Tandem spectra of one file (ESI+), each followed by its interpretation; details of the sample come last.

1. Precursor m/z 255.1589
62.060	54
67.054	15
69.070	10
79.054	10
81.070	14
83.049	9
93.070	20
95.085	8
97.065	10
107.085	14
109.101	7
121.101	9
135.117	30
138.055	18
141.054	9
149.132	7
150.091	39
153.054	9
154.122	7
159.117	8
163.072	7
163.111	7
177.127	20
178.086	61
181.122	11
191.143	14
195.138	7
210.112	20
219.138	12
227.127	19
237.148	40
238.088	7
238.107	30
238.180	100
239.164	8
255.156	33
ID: Mass differences fit H2O to 237.148, C2H4 to 227.127, 2 H2O to 219.138, CH2O2 + H2O to 191.143. Peaks explained: 237.148 C14H21O3+, 135.117 C10H15+. Ion C14H23O4+, likely [M+H]+ of C14H22O4; structure open. Retention time: 4.1 min.

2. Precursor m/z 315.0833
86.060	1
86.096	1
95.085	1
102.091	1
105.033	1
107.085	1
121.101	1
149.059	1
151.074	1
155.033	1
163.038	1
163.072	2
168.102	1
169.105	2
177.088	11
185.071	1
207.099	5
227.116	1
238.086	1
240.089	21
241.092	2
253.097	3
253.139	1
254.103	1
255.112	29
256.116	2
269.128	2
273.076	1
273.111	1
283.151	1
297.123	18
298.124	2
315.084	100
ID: Ion formula C15H16NaO6+; adduct and structure open. Another ion of the same compound would help confirm this. Retention time: 4.2 min.

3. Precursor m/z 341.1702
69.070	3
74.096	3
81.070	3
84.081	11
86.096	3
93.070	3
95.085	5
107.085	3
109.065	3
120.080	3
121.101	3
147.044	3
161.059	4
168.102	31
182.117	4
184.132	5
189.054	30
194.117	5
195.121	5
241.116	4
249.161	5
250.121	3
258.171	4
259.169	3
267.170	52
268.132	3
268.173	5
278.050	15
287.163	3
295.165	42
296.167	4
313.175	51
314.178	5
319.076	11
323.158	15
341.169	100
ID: Mass differences fit CO to 313.175, CH2O2 to 295.165, C2H2O3 to 267.170. Fragment formulas: 313.175 C15H25N2O5+, 295.165 C15H23N2O4+, 267.170 C14H23N2O3+, 194.117 C11H16NO2+, 168.102 C9H14NO2+, 84.081 C5H10N+. Ion C16H25N2O6+, likely [M+H]+ of C16H24N2O6; structure open. Retention time: 4.2 min.

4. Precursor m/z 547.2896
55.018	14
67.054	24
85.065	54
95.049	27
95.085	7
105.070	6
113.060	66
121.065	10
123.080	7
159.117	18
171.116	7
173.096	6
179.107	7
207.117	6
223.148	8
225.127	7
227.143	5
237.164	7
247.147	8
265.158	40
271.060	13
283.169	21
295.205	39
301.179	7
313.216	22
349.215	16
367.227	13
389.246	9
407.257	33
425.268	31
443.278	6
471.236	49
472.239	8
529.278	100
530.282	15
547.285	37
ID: Mass differences fit H2O to 529.278, C6H12O6 to 367.227. Peaks explained: 529.278 C30H41O8+, 113.060 C6H9O2+. Ion C30H43O9+, likely [M+H]+ of C30H42O9; structure open. Retention time: 4.1 min.

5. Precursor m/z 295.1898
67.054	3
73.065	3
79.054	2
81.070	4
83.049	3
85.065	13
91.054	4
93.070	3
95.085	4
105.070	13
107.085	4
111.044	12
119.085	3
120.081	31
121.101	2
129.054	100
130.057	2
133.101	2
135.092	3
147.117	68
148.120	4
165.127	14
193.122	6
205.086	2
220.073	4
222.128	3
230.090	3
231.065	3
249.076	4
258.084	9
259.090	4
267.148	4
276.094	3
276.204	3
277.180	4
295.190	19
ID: Small ions: 147.117 C11H15+, 129.054 C6H9O3+, 120.081 C8H10N+. Commonly read as 120.081 (phenylalanine immonium), though other structures fit. Retention time: 4.0 min.

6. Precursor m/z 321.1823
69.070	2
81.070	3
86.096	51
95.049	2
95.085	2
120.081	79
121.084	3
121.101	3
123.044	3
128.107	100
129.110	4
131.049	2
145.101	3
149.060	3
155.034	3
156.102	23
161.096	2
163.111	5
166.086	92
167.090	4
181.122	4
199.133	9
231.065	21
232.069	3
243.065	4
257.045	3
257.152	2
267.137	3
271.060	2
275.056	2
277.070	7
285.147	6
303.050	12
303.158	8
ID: Small ions: 128.107 C7H14NO+, 120.081 C8H10N+, 86.096 C5H12N+. Commonly read as 120.081 (phenylalanine immonium), 86.096 (leucine or isoleucine immonium), though other structures fit. Retention time: 4.2 min.

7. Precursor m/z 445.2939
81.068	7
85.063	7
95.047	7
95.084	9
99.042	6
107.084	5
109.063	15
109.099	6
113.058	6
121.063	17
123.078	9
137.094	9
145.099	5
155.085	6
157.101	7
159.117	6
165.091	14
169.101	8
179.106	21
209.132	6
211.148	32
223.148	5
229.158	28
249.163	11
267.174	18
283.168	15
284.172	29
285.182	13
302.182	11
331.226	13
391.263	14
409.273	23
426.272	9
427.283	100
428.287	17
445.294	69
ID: Mass differences fit H2O to 427.283, 2 H2O to 409.273, 3 H2O to 391.263. Assigned ions: 427.283 C27H39O4+, 211.148 C16H19+. Ion C27H41O5+, likely [M+H]+ of C27H40O5; structure open. Retention time: 4.0 min.

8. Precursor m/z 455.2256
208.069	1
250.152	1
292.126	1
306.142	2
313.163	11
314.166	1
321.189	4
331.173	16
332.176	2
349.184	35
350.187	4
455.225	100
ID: Main product ions: 349.184 C15H26N4NaO4+, 331.173 C15H24N4NaO3+. [M+Na]+ of C22H32N4O5; a weak lead is CC(C)CC1NC(=O)C(C)N(C)C(=O)CNC(=O)C(C(O)c2ccccc2)N(C)C1=O or something close to it. Retention time: 4.1 min.
Chance of each structure for C22H32N4O5 [M+Na]+: CC(C)CC1NC(=O)C(C)N(C)C(=O)CNC(=O)C(C(O)c2ccccc2)N(C)C1=O 0.52; none of these 0.48

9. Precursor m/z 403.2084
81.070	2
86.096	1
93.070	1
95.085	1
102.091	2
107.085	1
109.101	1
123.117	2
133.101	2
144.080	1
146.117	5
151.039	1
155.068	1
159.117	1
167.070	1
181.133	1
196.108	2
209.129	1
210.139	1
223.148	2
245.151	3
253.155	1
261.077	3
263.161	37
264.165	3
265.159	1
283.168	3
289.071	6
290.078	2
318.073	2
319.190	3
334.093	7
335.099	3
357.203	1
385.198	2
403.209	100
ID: Main product ions: 385.198 C21H30NaO5+, 319.190 C19H27O4+, 283.168 C19H23O2+, 263.161 C14H24NaO3+, 245.151 C14H22NaO2+, 123.117 C9H15+. Ion C21H32NaO6+, likely [M+Na]+ of C21H32O6; structure open. Retention time: 4.1 min.

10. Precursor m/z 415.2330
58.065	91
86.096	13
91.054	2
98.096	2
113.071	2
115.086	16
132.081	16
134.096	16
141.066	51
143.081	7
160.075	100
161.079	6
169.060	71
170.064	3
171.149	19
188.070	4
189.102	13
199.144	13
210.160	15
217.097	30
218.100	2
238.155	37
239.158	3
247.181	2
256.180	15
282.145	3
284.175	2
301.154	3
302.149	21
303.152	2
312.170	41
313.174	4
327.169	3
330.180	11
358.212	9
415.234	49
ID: Peaks explained: 169.060 C7H9N2O3+, 160.075 C10H10NO+, 58.065 C3H8N+. [M+H]+ of C22H30N4O4; a weak lead is Tentoxin, CC(C)CC1NC(=O)C(C)N(C)C(=O)CNC(=O)C(=Cc2ccccc2)N(C)C1=O or something close to it. Class: Carboxylic acids and derivatives. Retention time: 4.1 min.
Chance of each structure for C22H30N4O4 [M+H]+: Tentoxin, CC(C)CC1NC(=O)C(C)N(C)C(=O)CNC(=O)C(=Cc2ccccc2)N(C)C1=O 0.67; none of these 0.33

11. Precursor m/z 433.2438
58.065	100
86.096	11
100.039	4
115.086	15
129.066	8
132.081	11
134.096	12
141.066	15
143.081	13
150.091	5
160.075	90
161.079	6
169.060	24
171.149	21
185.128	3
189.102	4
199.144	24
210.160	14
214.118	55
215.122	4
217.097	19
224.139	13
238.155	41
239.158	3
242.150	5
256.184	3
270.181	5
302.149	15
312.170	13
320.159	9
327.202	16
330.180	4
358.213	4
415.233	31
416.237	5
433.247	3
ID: Mass differences fit H2O to 415.233. Fragments: 415.233 C22H31N4O4+, 238.155 C12H20N3O2+, 214.118 C9H16N3O3+, 199.144 C10H19N2O2+, 160.075 C10H10NO+, 58.065 C3H8N+. [M+H]+ of C22H32N4O5; a weak lead is CC(C)CC1NC(=O)C(C)N(C)C(=O)CNC(=O)C(C(O)c2ccccc2)N(C)C1=O or something close to it. Retention time: 4.1 min.
Chance of each structure for C22H32N4O5 [M+H]+: CC(C)CC1NC(=O)C(C)N(C)C(=O)CNC(=O)C(C(O)c2ccccc2)N(C)C1=O 0.66; none of these 0.34

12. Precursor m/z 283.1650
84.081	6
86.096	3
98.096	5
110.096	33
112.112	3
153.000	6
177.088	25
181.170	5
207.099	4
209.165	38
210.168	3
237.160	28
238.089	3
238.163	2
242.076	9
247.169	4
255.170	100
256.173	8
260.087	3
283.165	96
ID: Mass differences fit CO to 255.170, CH2O2 to 237.160, C2H2O3 to 209.165. Main product ions: 255.170 C13H23N2O3+, 237.160 C13H21N2O2+, 209.165 C12H21N2O+, 110.096 C7H12N+. Ion C14H23N2O4+, likely [M+H]+ of C14H22N2O4; structure open. Retention time: 4.1 min.

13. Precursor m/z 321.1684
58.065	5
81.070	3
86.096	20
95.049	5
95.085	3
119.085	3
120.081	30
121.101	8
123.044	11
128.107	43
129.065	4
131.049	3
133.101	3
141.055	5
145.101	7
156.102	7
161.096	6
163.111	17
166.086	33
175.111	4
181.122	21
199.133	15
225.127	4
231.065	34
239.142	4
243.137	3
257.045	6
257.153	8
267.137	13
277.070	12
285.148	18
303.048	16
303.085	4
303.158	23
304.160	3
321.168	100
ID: Mass differences fit H2O to 303.158, 2 H2O to 285.148, 3 H2O to 267.137, CH2O2 + H2O to 257.153. Small ions: 128.107 C7H14NO+, 120.081 C8H10N+, 86.096 C5H12N+. Commonly read as 120.081 (phenylalanine immonium), 86.096 (leucine or isoleucine immonium), though other structures fit. Retention time: 4.1 min.

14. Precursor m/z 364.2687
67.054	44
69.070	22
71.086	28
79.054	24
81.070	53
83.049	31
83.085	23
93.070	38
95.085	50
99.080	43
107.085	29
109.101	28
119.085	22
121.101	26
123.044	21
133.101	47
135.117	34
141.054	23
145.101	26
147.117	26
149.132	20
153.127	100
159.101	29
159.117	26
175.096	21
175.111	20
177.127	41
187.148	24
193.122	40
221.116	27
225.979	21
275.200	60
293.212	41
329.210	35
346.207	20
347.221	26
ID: Fragments: 275.200 C18H27O2+, 153.127 C10H17O+, 81.070 C6H9+. A weak lead: FA 18:1;O4, C18H34O6, [M+NH4]+. Retention time: 4.1 min.

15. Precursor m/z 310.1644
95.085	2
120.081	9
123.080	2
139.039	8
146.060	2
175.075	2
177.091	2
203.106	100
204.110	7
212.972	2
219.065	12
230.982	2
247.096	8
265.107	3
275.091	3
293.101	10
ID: Fragment formulas: 247.096 C14H15O4+, 203.106 C13H15O2+, 139.039 C7H7O3+. Ion C16H24NO5+, likely [M+NH4]+ of C16H20O5; structure open. Retention time: 4.2 min.

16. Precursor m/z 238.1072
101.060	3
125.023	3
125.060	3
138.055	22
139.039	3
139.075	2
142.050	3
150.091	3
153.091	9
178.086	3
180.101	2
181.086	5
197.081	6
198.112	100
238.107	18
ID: Ion C12H16NO4+, likely [M]+ of C12H16NO4; structure open. Retention time: 4.1 min.
Chance of each structure for C12H16NO4 [M]+: COC(=O)c1ccc[n+](CCCCC(=O)O)c1 (in silico) 0.12; none of these 0.88

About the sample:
Source: Alternaria
MS platform: Q Exactive
Preparation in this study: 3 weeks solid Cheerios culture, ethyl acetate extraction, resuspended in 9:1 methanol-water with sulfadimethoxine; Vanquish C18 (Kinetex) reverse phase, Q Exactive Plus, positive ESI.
Time: 3 weeks
Extract: ethyl acetate
Method: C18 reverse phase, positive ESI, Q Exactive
Material: fungal culture extract
Project: Chemical and Genetic Fungal Diversity
